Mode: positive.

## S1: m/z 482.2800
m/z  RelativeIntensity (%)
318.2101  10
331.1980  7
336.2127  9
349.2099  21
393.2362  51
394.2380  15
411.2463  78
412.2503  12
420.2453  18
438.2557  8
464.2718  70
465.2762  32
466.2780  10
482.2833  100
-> Likely formula C22H41N3O7 ([M+Na]+, ion C22H41N3NaO7+). Elutes at 8.5 min.
Peak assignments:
- 318.2101 C19H28NO3+ (C3H13N2NaO4 lost)
- 331.1980 C17H28N2NaO3+ (C5H13NO4 lost)
- 420.2453 C20H35N3NaO5+ (C2H6O2 lost)
- 438.2557 C20H37N3NaO6+ (C2H4O lost)
- 464.2718 C22H39N3NaO6+ (H2O lost)
- 482.2833 precursor

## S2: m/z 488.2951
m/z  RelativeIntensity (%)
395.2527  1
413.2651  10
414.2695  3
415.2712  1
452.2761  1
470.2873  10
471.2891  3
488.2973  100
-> Likely glycocholic acid, CC(CCC(=O)NCC(=O)O)C1CCC2C3C(O)CC4CC(O)CCC4(C)C3CC(O)C12C or a close isomer (C26H43NO6, [M+Na]+). Class: Steroids and steroid derivatives. Elutes at 9.9 min.
Peak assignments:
- 395.2527 C24H36NaO3+ (C2H7NO3 lost)
- 413.2651 C24H38NaO4+ (C2H5NO2 lost)
- 470.2873 C26H41NNaO5+ (H2O lost)
- 488.2973 precursor
Ranked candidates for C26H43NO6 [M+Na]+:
- glycocholic acid, CC(CCC(=O)NCC(=O)O)C1CCC2C3C(O)CC4CC(O)CCC4(C)C3CC(O)C12C: 0.39
- CC(CCC(=O)NCC(=O)O)C1CCC2C3CC(O)C4CC(O)CCC4(C)C3CC(O)C12C: 0.11
- CC(CCC(=O)NCC(=O)O)C1CCC2C3(O)CCC4CC(O)CCC4(C)C3CC(O)C12C: 0.05
- other: 0.45

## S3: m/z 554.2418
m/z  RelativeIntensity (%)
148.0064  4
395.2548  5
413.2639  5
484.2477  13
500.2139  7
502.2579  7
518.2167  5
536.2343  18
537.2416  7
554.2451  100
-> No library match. No confident formula. Losses from the precursor: H2O to 536.2343, 3 H2O to 500.2139. Elutes at 10.0 min.

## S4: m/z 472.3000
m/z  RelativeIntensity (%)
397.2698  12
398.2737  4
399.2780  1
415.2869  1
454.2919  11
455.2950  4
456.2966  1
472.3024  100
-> [M+Na]+ of C26H43NO5; best candidate, uncertain: glycodeoxycholic acid, CC(CCC(=O)NCC(=O)O)C1CCC2C3CCC4CC(O)CCC4(C)C3CC(O)C12C. Class: Steroids and steroid derivatives. Elutes at 10.7 min.
Peak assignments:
- 397.2698 C24H38NaO3+ (C2H5NO2 lost)
- 454.2919 C26H41NNaO4+ (H2O lost)
- 472.3024 precursor
Ranked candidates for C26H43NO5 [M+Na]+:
- glycodeoxycholic acid, CC(CCC(=O)NCC(=O)O)C1CCC2C3CCC4CC(O)CCC4(C)C3CC(O)C12C: 0.68
- Glycoursodeoxycholic acid, CC(CCC(=O)NCC(=O)O)C1CCC2C3C(O)CC4CC(O)CCC4(C)C3CCC12C: 0.04
- Glycohyodeoxycholic acid, CC(CCC(=O)NCC(=O)O)C1CCC2C3CC(O)C4CC(O)CCC4(C)C3CCC12C: 0.04
- other: 0.24

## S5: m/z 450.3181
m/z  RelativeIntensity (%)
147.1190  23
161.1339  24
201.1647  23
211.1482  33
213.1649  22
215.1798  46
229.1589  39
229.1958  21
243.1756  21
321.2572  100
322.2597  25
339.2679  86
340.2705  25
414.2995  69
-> Likely Glycoursodeoxycholic acid, CC(CCC(=O)NCC(=O)O)C1CCC2C3C(O)CC4CC(O)CCC4(C)C3CCC12C (C26H43NO5, [M+H]+). Class: Steroids and steroid derivatives. Elutes at 10.7 min.
Peak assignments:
- 147.1190 C11H15+
- 161.1339 C12H17+
- 201.1647 C15H21+
- 211.1482 C16H19+
- 213.1649 C16H21+
- 215.1798 C16H23+
- 229.1589 C16H21O+
- 229.1958 C17H25+
- 243.1756 C17H23O+
- 321.2572 C24H33+ (C2H11NO5 lost)
- 339.2679 C24H35O+ (C2H9NO4 lost)
- 414.2995 C26H40NO3+ (2 H2O lost)
Ranked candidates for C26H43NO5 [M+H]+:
- Glycoursodeoxycholic acid, CC(CCC(=O)NCC(=O)O)C1CCC2C3C(O)CC4CC(O)CCC4(C)C3CCC12C: 0.80
- glycodeoxycholic acid, CC(CCC(=O)NCC(=O)O)C1CCC2C3CCC4CC(O)CCC4(C)C3CC(O)C12C: 0.03
- other: 0.17

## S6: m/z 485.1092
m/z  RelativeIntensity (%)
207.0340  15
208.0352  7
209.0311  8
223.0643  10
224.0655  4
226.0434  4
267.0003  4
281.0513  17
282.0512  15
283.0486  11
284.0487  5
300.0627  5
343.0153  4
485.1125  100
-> Likely siloxane background ion. Elutes at 11.7 min.

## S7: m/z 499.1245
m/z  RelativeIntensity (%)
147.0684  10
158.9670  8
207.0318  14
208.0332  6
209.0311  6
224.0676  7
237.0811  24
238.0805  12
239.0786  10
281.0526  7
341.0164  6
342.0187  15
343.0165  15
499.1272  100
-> Likely metal adduct ion. Elutes at 12.4 min.

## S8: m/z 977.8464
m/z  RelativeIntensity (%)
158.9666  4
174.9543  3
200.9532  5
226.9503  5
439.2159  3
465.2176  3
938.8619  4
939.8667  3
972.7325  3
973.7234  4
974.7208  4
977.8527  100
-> Likely siloxane background ion. This scan alone may not settle the call. Elutes at 13.4 min.

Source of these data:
Source: Streptomyces
Acquired on: Bruker maXis ESI Quadrupole TOF
This injection: extract: methanol, solid phase extraction; material: agar culture extract; medium: YPM agar
Keywords: Streptomyces, Insect-associated
Accession: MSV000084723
